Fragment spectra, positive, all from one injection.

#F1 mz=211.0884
++++ (50-100%): 168.0683 211.0872 [C13H11N2O+ precursor]
+++ (20-50%): 183.0907 [C12H11N2+] 196.0639
++ (5-20%): 93.0446 [C5H5N2+] 110.0725 142.9845 152.0567 162.0970 167.0192 169.0643 [C12H9O+] 184.0772 [C12H10NO+]
+ (0-5%): 109.0797 181.0782
Interpretation: [M+H]+ of C13H10N2O; best candidate, uncertain: Pyocyanin, C[n+]1c2ccccc2nc2c([O-])cccc21. Estimated probability 0.58. It comes off at 1.7 min.
Chance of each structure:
- Pyocyanin, C[n+]1c2ccccc2nc2c([O-])cccc21 as [M+H]+: 58%
- C[n+]1c2ccccc2nc2cc(O)ccc21 as [M]+: 8%
- other: 34%

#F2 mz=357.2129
++++ (50-100%): 244.1281 [C10H18N3O4+]
+++ (20-50%): 130.0505 [C5H8NO3+] 147.0742
++ (5-20%): 70.0650 [C4H8N+] 84.0453 [C4H6NO+] 116.0671 148.0713 [C4H10N3O3+] 183.1456 227.1017 [C10H15N2O4+] 245.1272
+ (0-5%): 98.0565 129.1015 [C6H13N2O+] 167.0851 212.1522
Interpretation: [M+H]+ of C16H28N4O5; a weak lead is Ile-Pro-Gln, CCC(C)C(N)C(=O)N1CCCC1C(=O)NC(CCC(N)=O)C(=O)O or something close to it. Estimated probability 0.52. It comes off at 1.7 min.
Chance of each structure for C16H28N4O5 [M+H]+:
- Ile-Pro-Gln, CCC(C)C(N)C(=O)N1CCCC1C(=O)NC(CCC(N)=O)C(=O)O: 38%
- Leu-Pro-Gln, CC(C)CC(N)C(=O)N1CCCC1C(=O)NC(CCC(N)=O)C(=O)O: 20%
- other: 42%

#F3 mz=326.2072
++++ (50-100%): 213.1254
+++ (20-50%): 70.0648 [C4H8N+]
++ (5-20%): 86.0983 [C5H12N+] 110.0689 116.0716 [C5H10NO2+] 167.1510 172.0400 [C10H6NO2+] 183.1481 [C10H19N2O+] 190.0401 211.1442 [C11H19N2O2+] 214.1246 [C14H16NO+] 244.1279 [C10H18N3O4+] 282.1106
+ (0-5%): 156.0438 [C10H6NO+]
Interpretation: [M+H]+ of C16H27N3O4; a weak lead is Ile-Pro-Pro, CCC(C)C(N)C(=O)N1CCCC1C(=O)N1CCCC1C(=O)O or something close to it. Estimated probability 0.52. It comes off at 1.7 min.
Chance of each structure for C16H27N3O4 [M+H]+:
- Ile-Pro-Pro, CCC(C)C(N)C(=O)N1CCCC1C(=O)N1CCCC1C(=O)O: 34%
- Leu-Pro-Pro, CC(C)CC(N)C(=O)N1CCCC1C(=O)N1CCCC1C(=O)O: 30%
- other: 36%

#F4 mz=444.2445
++++ (50-100%): 215.1395 [C10H19N2O3+] 230.1155
+++ (20-50%): 185.0893 212.0988
++ (5-20%): 70.0616 140.0695 [C7H10NO2+] 184.1029 185.1617 202.1122 213.0906 [C14H13O2+] 216.1443 226.1177 [C10H16N3O3+] 244.1285 [C10H18N3O4+] 264.1314
Interpretation: Ion C19H34N5O7+, likely [M+H]+ of C19H33N5O7; structure open. A better scan would help confirm this. Estimated probability 0.81. It comes off at 1.7 min.
Chance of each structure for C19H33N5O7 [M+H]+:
- CC(C)C(NC(=O)C1CCCN1C(=O)C(NC(=O)C(N)CCC(N)=O)C(C)O)C(=O)O (in silico): 11%
- other: 89%

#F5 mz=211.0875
++++ (50-100%): 168.0674 183.0961 211.0886 [C13H11N2O+ precursor]
+++ (20-50%): 196.0628
++ (5-20%): 110.0739 167.0603 [C11H7N2+] 169.0710 184.0949 193.0796
+ (0-5%): 116.0579 129.0725 166.0814 181.0728 184.9652
Interpretation: [M+H]+ of C13H10N2O; best candidate, uncertain: Pyocyanin, C[n+]1c2ccccc2nc2c([O-])cccc21. A better scan would help confirm this. Estimated probability 0.67. It comes off at 1.7 min.
Chance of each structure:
- Pyocyanin, C[n+]1c2ccccc2nc2c([O-])cccc21 as [M+H]+: 67%
- C[n+]1c2ccccc2nc2cc(O)ccc21 as [M]+: 7%
- other: 26%

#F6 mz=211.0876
++++ (50-100%): 168.0683 196.0646 211.0871 [C13H11N2O+ precursor]
+++ (20-50%): 183.0923 [C12H11N2+]
++ (5-20%): 103.0607 110.0730 116.0579 169.0726 182.0812 197.0629
+ (0-5%): 70.0586 72.0464 81.0312 156.0917
Interpretation: Likely Pyocyanin, C[n+]1c2ccccc2nc2c([O-])cccc21 (C13H10N2O, [M+H]+). Likely class: Diazanaphthalenes. Estimated probability 0.88. It comes off at 1.8 min.
Chance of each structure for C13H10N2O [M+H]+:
- Pyocyanin, C[n+]1c2ccccc2nc2c([O-])cccc21: 88%
- other: 12%

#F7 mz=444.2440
++++ (50-100%): 230.1133 [C9H16N3O4+]
+++ (20-50%): 213.0967 244.1328 [C15H18NO2+]
++ (5-20%): 146.0600 [C9H8NO+] 180.0485 184.1080 [C8H14N3O2+] 185.1650 [C10H21N2O+] 189.0708 [C15H9+] 215.1364 216.1480 226.1214 [C15H16NO+] 227.1044 231.1132 [C13H15N2O2+] 331.1520 [C14H23N2O7+]
Interpretation: Ion C19H34N5O7+, likely [M+H]+ of C19H33N5O7; structure open. A better scan would help confirm this. Estimated probability 0.84. It comes off at 1.8 min.
Chance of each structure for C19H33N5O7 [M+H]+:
- CC(C)C(NC(=O)C1CCCN1C(=O)C(NC(=O)C(N)CCC(N)=O)C(C)O)C(=O)O (in silico): 11%
- other: 89%

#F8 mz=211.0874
++++ (50-100%): 168.0680 211.0869 [C13H11N2O+ precursor]
+++ (20-50%): 183.0918 [C12H11N2+] 196.0624
++ (5-20%): 169.0710 181.0748 [C12H9N2+] 182.0812 184.0963
+ (0-5%): 110.0739 114.0888 162.0971 172.9694 192.0625 197.0712 [C12H9N2O+]
Interpretation: Likely Pyocyanin, C[n+]1c2ccccc2nc2c([O-])cccc21 (C13H10N2O, [M+H]+). Estimated probability 0.89. It comes off at 1.8 min.
Chance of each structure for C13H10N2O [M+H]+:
- Pyocyanin, C[n+]1c2ccccc2nc2c([O-])cccc21: 89%
- other: 11%

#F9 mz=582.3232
++++ (50-100%): 129.1046 215.1400 [C10H19N2O3+] 582.3242 [C26H44N7O8+ precursor]
+++ (20-50%): 216.1457 240.1314 343.2361 368.1897 465.2484 564.3152 [C26H42N7O7+]
++ (5-20%): 84.0805 [C5H10N+] 130.1043 239.1526 351.1669 [C16H23N4O5+] 466.2393
Interpretation: Ion C26H44N7O8+, likely [M+H]+ of C26H43N7O8; structure open. Likely class: Polypeptides. A better scan would help confirm this. Estimated probability 0.88. It comes off at 1.8 min.
Chance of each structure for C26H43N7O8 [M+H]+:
- CC(C)C(NC(=O)C1CCCN1C(=O)C(CCCCN)NC(=O)C(CCC(N)=O)NC(=O)C1CCC(=O)N1)C(=O)O (in silico): 14%
- other: 86%

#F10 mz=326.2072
++++ (50-100%): 213.1238 [C10H17N2O3+]
+++ (20-50%): 70.0649 [C4H8N+]
++ (5-20%): 84.9562 86.0938 107.0523 116.0678 162.0403 183.1507 [C10H19N2O+] 197.1217 211.1409 214.1247 237.1376 [C16H17N2+] 274.8987
+ (0-5%): 135.0789
Interpretation: [M+H]+ of C16H27N3O4; a weak lead is Ile-Pro-Pro, CCC(C)C(N)C(=O)N1CCCC1C(=O)N1CCCC1C(=O)O or something close to it. Likely class: Polypeptides. Estimated probability 0.51. It comes off at 1.8 min.
Chance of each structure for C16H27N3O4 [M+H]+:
- Ile-Pro-Pro, CCC(C)C(N)C(=O)N1CCCC1C(=O)N1CCCC1C(=O)O: 34%
- Leu-Pro-Pro, CC(C)CC(N)C(=O)N1CCCC1C(=O)N1CCCC1C(=O)O: 30%
- other: 36%

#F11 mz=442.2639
++++ (50-100%): 230.1134 [C9H16N3O4+]
+++ (20-50%): 244.1307 [C10H18N3O4+]
++ (5-20%): 86.0950 [C5H12N+] 147.0777 [C5H11N2O3+] 169.1329 [C9H17N2O+] 173.1281 [C8H17N2O2+] 185.1622 213.0873 [C9H13N2O4+] 227.1040 231.1158
+ (0-5%): 130.0499 [C5H8NO3+] 197.1231 [C5H17N4O4+] 212.1031 233.0710 [C15H9N2O+]
Interpretation: Ion C20H36N5O6+, likely [M+H]+ of C20H35N5O6; structure open. Estimated probability 0.77. It comes off at 1.9 min.
Chance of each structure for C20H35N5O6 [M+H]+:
- CCC(C)C(N)C(=O)NC(C(=O)N1CCCC1C(=O)NC(CC(N)=O)C(=O)O)C(C)C (in silico): 10%
- CC(C)CC(N)C(=O)NC(C(=O)N1CCCC1C(=O)NC(CC(N)=O)C(=O)O)C(C)C (in silico): 5%
- other: 85%

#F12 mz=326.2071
++++ (50-100%): 213.1218 [C10H17N2O3+]
+++ (20-50%): 70.0628
++ (5-20%): 69.0698 [C5H9+] 86.0959 [C5H12N+] 116.0689 [C5H10NO2+] 120.0857 136.1061 [C4H14N3O2+] 146.0263 171.1132 [C8H15N2O2+] 214.1233 215.1393 [C10H19N2O3+] 229.1472 244.1676 277.2708
Interpretation: Tentative composition C16H28N3O4+. Estimated probability 0.56. It comes off at 1.9 min.
Chance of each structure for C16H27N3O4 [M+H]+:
- Ile-Pro-Pro, CCC(C)C(N)C(=O)N1CCCC1C(=O)N1CCCC1C(=O)O: 39%
- Leu-Pro-Pro, CC(C)CC(N)C(=O)N1CCCC1C(=O)N1CCCC1C(=O)O: 11%
- other: 50%

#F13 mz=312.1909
++++ (50-100%): 213.1226 [C10H17N2O3+]
+++ (20-50%): 214.1259
++ (5-20%): 70.0650 [C4H8N+] 86.0996 93.0414 110.0738 116.0799 [C4H10N3O+] 156.0702 169.1345 [C9H17N2O+] 175.1135 [C12H15O+] 207.1252 212.1084 [C14H14NO+] 215.1332 217.0987 [C12H13N2O2+]
Interpretation: Likely Val-pro-pro, CC(C)C(N)C(=O)N1CCCC1C(=O)N1CCCC1C(=O)O or a close isomer (C15H25N3O4, [M+H]+). Estimated probability 0.79. It comes off at 1.9 min.
Chance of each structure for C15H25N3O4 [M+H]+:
- Val-pro-pro, CC(C)C(N)C(=O)N1CCCC1C(=O)N1CCCC1C(=O)O: 79%
- other: 21%

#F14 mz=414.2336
++++ (50-100%): 244.1279
+++ (20-50%): 130.0520 147.0769 [C5H11N2O3+] 213.1190 [C5H17N4O5+]
++ (5-20%): 70.0658 [C4H8N+] 86.0937 110.0805 116.0685 143.1209 157.1045 164.1076 [C10H14NO+] 171.1496 [C9H19N2O+] 227.0999 245.1205
Interpretation: Ion C18H32N5O6+, likely [M+H]+ of C18H31N5O6; structure open. A better scan would help confirm this. Estimated probability 0.75. It comes off at 1.9 min.

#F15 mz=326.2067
++++ (50-100%): 213.1256
+++ (20-50%): 86.0961 [C5H12N+]
++ (5-20%): 70.0677 126.0561 [C6H8NO2+] 166.1058 [C6H16NO4+] 172.0400 [C10H6NO2+] 183.1504 [C10H19N2O+] 185.1297 [C9H17N2O2+] 190.0271 197.9186 214.1265 215.1360 226.0794 229.1567
Interpretation: Ion C16H28N3O4+, likely [M+H]+ of C16H27N3O4; structure open. Estimated probability 0.86. It comes off at 1.9 min.
Chance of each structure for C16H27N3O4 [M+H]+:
- Ile-Pro-Pro, CCC(C)C(N)C(=O)N1CCCC1C(=O)N1CCCC1C(=O)O: 35%
- Leu-Pro-Pro, CC(C)CC(N)C(=O)N1CCCC1C(=O)N1CCCC1C(=O)O: 33%
- other: 32%

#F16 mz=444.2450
++++ (50-100%): 244.1296 [C10H18N3O4+]
+++ (20-50%): 147.0788 197.1276 [C10H17N2O2+] 227.1010 230.1172 [C14H16NO2+] 245.1310
++ (5-20%): 70.0664 [C4H8N+] 169.1357 173.1349 195.0773 [C9H11N2O3+] 201.1238 [C9H17N2O3+] 212.0897 215.1201 [C13H15N2O+] 231.1105
Interpretation: Tentative composition C19H34N5O7+. A better scan would help confirm this. Estimated probability 0.75. It comes off at 1.9 min.

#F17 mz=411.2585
++++ (50-100%): 213.1244 [C10H17N2O3+]
++ (5-20%): 171.1491 [C9H19N2O+] 214.1232 [C14H16NO+] 244.1290 [C10H18N3O4+]
+ (0-5%): 70.0621 72.0843 116.0736 117.0764 147.0773 [C5H11N2O3+] 169.0643 192.0448 199.1403 212.1576 250.1199
Interpretation: [M+H]+ of C20H34N4O5; a weak lead is CC(C)C(N)C(=O)NC(C(=O)N1CCCC1C(=O)N1CCCC1C(=O)O)C(C)C or something close to it. Estimated probability 0.67. It comes off at 2.0 min.
Chance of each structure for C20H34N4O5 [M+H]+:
- CC(C)C(N)C(=O)NC(C(=O)N1CCCC1C(=O)N1CCCC1C(=O)O)C(C)C: 67%
- other: 33%

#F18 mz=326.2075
++++ (50-100%): 213.1239 [C10H17N2O3+]
++ (5-20%): 70.0636 [C4H8N+] 86.0959 [C5H12N+] 98.0606 [C5H8NO+] 116.0716 [C5H10NO2+] 183.1477 [C10H19N2O+] 190.0320 214.1257 229.1453 [C12H21O4+] 257.0728
+ (0-5%): 87.1021 99.0943 172.0465 215.1412
Interpretation: [M+H]+ of C16H27N3O4; a weak lead is Ile-Pro-Pro, CCC(C)C(N)C(=O)N1CCCC1C(=O)N1CCCC1C(=O)O or something close to it. Likely class: Polypeptides. Estimated probability 0.51. It comes off at 2.0 min.
Chance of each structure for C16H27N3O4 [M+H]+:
- Ile-Pro-Pro, CCC(C)C(N)C(=O)N1CCCC1C(=O)N1CCCC1C(=O)O: 34%
- Leu-Pro-Pro, CC(C)CC(N)C(=O)N1CCCC1C(=O)N1CCCC1C(=O)O: 30%
- other: 36%

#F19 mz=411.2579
++++ (50-100%): 213.1243 [C10H17N2O3+]
+++ (20-50%): 171.1474 [C9H19N2O+]
++ (5-20%): 72.0843 84.0432 116.0697 [C5H10NO2+] 143.1446 [C9H19O+] 197.1216 211.0794 214.1236 [C14H16NO+] 215.1363 229.1420 [C12H21O4+] 260.2095 282.1534 312.1851
Interpretation: Tentative composition C20H35N4O5+. Estimated probability 0.56. It comes off at 2.0 min.
Chance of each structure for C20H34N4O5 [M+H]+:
- CC(C)C(N)C(=O)NC(C(=O)N1CCCC1C(=O)N1CCCC1C(=O)O)C(C)C: 39%
- other: 61%

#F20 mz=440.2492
++++ (50-100%): 212.1045
+++ (20-50%): 167.0818 [C8H11N2O2+] 171.0747 184.1114 [C13H14N+] 195.0776 [C9H11N2O3+] 211.1439 [C11H19N2O2+] 213.0892 229.1527 [C11H21N2O3+] 230.1162 [C14H16NO2+] 327.1718 [C19H23N2O3+]
++ (5-20%): 183.1575 196.0649 197.0647 308.1463 [C16H22NO5+]
Interpretation: Ion C20H34N5O6+, likely [M+H]+ of C20H33N5O6; structure open. A better scan would help confirm this. Estimated probability 0.80. It comes off at 2.1 min.

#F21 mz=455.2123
++++ (50-100%): 215.1391 [C10H19N2O3+]
++ (5-20%): 181.0985 [C9H13N2O2+] 185.1647 [C10H21N2O+] 196.0938 [C5H14N3O5+] 203.0451 [C10H7N2O3+] 211.1474 [C16H19+] 213.1496 [C12H21O3+] 216.1378 [C14H18NO+] 227.1077 [C15H15O2+] 244.1528 [C12H22NO4+] 245.1145 292.1332 [C19H18NO2+] 294.0866 297.1223
Interpretation: Ion C20H31N4O8+, likely [M+H]+ of C20H30N4O8; structure open. A better scan would help confirm this. Estimated probability 0.84. It comes off at 2.1 min.
Chance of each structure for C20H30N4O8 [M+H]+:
- CC(C)C(NC(=O)C1CCCN1C(=O)C(CCC(=O)O)NC(=O)C1CCC(=O)N1)C(=O)O (in silico): 13%
- other: 87%

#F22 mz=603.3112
++++ (50-100%): 244.1289 [C10H18N3O4+]
+++ (20-50%): 197.1288 [C10H17N2O2+]
++ (5-20%): 136.0765 [C8H10NO+] 147.0777 [C5H11N2O3+] 169.1380 227.1016 233.1257 245.1331 360.1931 407.1883 504.2442 [C24H34N5O7+]
+ (0-5%): 167.0851 198.1284 [C14H16N+] 489.2342
Interpretation: [M+H]+ of C29H42N6O8; a weak lead is CC(C)C(N)C(=O)N1CCCC1C(=O)NC(Cc1ccc(O)cc1)C(=O)N1CCCC1C(=O)NC(CCC(N)=O)C(=O)O or something close to it. A better scan would help confirm this. Estimated probability 0.53. It comes off at 2.1 min.
Chance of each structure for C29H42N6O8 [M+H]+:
- CC(C)C(N)C(=O)N1CCCC1C(=O)NC(Cc1ccc(O)cc1)C(=O)N1CCCC1C(=O)NC(CCC(N)=O)C(=O)O: 53%
- other: 47%

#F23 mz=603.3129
++++ (50-100%): 244.1292 [C10H18N3O4+]
++ (5-20%): 147.0755 [C5H11N2O3+] 169.1322 197.1302 233.1250 [C8H17N4O4+] 245.1309 407.1947 603.3142 [C29H43N6O8+ precursor]
+ (0-5%): 136.0763 [C8H10NO+] 227.1102 231.1004 261.1205 360.1861 [C14H26N5O6+] 504.2408
Interpretation: Likely CC(C)C(N)C(=O)N1CCCC1C(=O)NC(Cc1ccc(O)cc1)C(=O)N1CCCC1C(=O)NC(CCC(N)=O)C(=O)O or a close isomer (C29H42N6O8, [M+H]+). Estimated probability 0.77. It comes off at 2.1 min.
Chance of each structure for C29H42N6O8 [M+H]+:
- CC(C)C(N)C(=O)N1CCCC1C(=O)NC(Cc1ccc(O)cc1)C(=O)N1CCCC1C(=O)NC(CCC(N)=O)C(=O)O: 77%
- other: 23%

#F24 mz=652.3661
++++ (50-100%): 314.1716
+++ (20-50%): 217.1183
++ (5-20%): 181.0979 [C9H13N2O2+] 208.1103 209.0904 226.1165 276.1731 315.1757 321.1892 322.1770 339.2010 634.3519 [C30H48N7O8+] 635.3605
+ (0-5%): 652.3689 [C30H50N7O9+ precursor]
Interpretation: Ion C30H50N7O9+, likely [M+H]+ of C30H49N7O9; structure open. Estimated probability 0.90. It comes off at 2.1 min.
Chance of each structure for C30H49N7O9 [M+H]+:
- CC(C)CC(NC(=O)C1CCCN1C(=O)C(N)CCC(N)=O)C(=O)N1CCCC1C(=O)N1CCCC1C(=O)NC(C(=O)O)C(C)O (in silico): 13%
- other: 87%

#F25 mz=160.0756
++++ (50-100%): 160.0770 [C10H10NO+ precursor]
++ (5-20%): 78.0470 79.0468 90.0472 95.0535 105.0586 117.0560 145.0420
+ (0-5%): 128.0751 142.0637 [C10H8N+]
Interpretation: Ion C10H10NO+, likely [M+H]+ of C10H9NO; structure open. Estimated probability 0.86. It comes off at 2.1 min.
Chance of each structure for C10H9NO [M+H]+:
- 6-methoxyquinoline, COc1ccc2ncccc2c1: 46%
- 4-ethenyl-2H-3,1-benzoxazine, C=CC1=c2ccccc2=NCO1: 6%
- other: 48%

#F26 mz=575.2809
++++ (50-100%): 217.1313 331.1635 428.2101
+++ (20-50%): 120.0823 [C8H10N+] 215.1359 226.1166 229.1515 231.1195 245.1302
++ (5-20%): 218.1384 230.1116 244.1225 [C5H18N5O6+] 314.1351 429.2220
Interpretation: Tentative composition C27H39N6O8+. A better scan would help confirm this. Estimated probability 0.70. It comes off at 2.1 min.
Chance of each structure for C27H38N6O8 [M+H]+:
- NC(=O)CCC(NC(=O)C1CCCN1C(=O)C1CCCN1C(=O)C(N)Cc1ccccc1)C(=O)NC(CO)C(=O)O: 24%
- other: 76%

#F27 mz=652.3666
++++ (50-100%): 314.1727
+++ (20-50%): 208.1088 [C10H14N3O2+] 217.1181
++ (5-20%): 181.0969 [C9H13N2O2+] 209.0963 [C15H13O+] 276.1728 315.1733 321.1931 322.1767 339.2016 340.2043 427.2576 634.3589 [C30H48N7O8+]
+ (0-5%): 198.1252
Interpretation: Ion C30H50N7O9+, likely [M+H]+ of C30H49N7O9; structure open. Likely class: Polypeptides. Estimated probability 0.90. It comes off at 2.2 min.
Chance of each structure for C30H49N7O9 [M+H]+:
- CC(C)CC(NC(=O)C1CCCN1C(=O)C(N)CCC(N)=O)C(=O)N1CCCC1C(=O)N1CCCC1C(=O)NC(C(=O)O)C(C)O (in silico): 13%
- other: 87%

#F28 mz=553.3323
++++ (50-100%): 244.1278
+++ (20-50%): 211.1429 [C11H19N2O2+]
++ (5-20%): 147.0766 [C5H11N2O3+] 183.1513 [C10H19N2O+] 227.1000 245.1290 310.2085 [C11H28N5O5+]
+ (0-5%): 70.0625 169.1323 197.1301 212.1106 229.1497 230.1258 327.1689 [C14H23N4O5+]
Interpretation: [M+H]+ of C26H44N6O7; a weak lead is CC(C)CC(N)C(=O)N1CCCC1C(=O)NC(C(=O)N1CCCC1C(=O)NC(CCC(N)=O)C(=O)O)C(C)C or something close to it. Estimated probability 0.51. It comes off at 2.2 min.
Chance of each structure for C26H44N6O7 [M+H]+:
- CC(C)CC(N)C(=O)N1CCCC1C(=O)NC(C(=O)N1CCCC1C(=O)NC(CCC(N)=O)C(=O)O)C(C)C: 51%
- CCC(C)C(N)C(=O)N1CCCC1C(=O)NC(C(=O)N1CCCC1C(=O)NC(CCC(N)=O)C(=O)O)C(C)C (in silico): 7%
- other: 42%

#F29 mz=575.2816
++++ (50-100%): 217.1306 [C8H17N4O3+] 428.2110
+++ (20-50%): 120.0803 [C8H10N+] 215.1381 [C10H19N2O3+] 218.1321 226.1218 [C15H16NO+] 244.1298 [C10H18N3O4+] 245.1290 [C14H17N2O2+] 314.1410 331.1600
++ (5-20%): 129.1085 183.1489 [C10H19N2O+] 295.1693 429.2207
Interpretation: [M+H]+ of C27H38N6O8; a weak lead is NC(=O)CCC(NC(=O)C1CCCN1C(=O)C1CCCN1C(=O)C(N)Cc1ccccc1)C(=O)NC(CO)C(=O)O or something close to it. A better scan would help confirm this. Estimated probability 0.66. It comes off at 2.2 min.
Chance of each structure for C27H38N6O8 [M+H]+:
- NC(=O)CCC(NC(=O)C1CCCN1C(=O)C1CCCN1C(=O)C(N)Cc1ccccc1)C(=O)NC(CO)C(=O)O: 66%
- other: 34%

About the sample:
Sample origin: Pseudomonas aeruginosa
Instrument: microTOF LC
Preparation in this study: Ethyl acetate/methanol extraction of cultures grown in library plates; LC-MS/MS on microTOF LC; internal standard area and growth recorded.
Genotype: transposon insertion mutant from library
Extract: ethyl acetate/methanol
Strain: PA14
Dataset: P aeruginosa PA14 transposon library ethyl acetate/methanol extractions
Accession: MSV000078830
